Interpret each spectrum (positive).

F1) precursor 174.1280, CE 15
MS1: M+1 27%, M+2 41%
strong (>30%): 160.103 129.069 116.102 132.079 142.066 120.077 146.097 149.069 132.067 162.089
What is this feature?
Tentative composition C12H16N+. Much of the strong signal is not assigned to this ion. tR 11.0 min.

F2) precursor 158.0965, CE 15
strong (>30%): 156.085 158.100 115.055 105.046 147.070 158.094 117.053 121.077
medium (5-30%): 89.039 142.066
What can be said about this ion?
Ion C11H12N+, likely [M+H]+ of C11H11N; structure open. The spectrum may be mixed. tR 11.2 min.

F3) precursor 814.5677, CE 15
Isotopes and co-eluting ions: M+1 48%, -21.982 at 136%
strong (>30%): 755.494 [C43H73NaO7P+] 814.569 [C46H82NNaO7P+ (precursor)] 756.497 [C42H72NNaO7P+] 631.503
medium (5-30%): 184.073 632.504 757.506 86.097 [C5H12N+] 609.527
weak (<5%): 146.983 [C2H5NaO4P+]
What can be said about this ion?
Likely the lipid PC O-38:6 (C46H82NO7P, [M+Na]+). Confidence 0.77. tR 11.3 min.

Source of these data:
MS platform: Waters SYNAPT G2-S
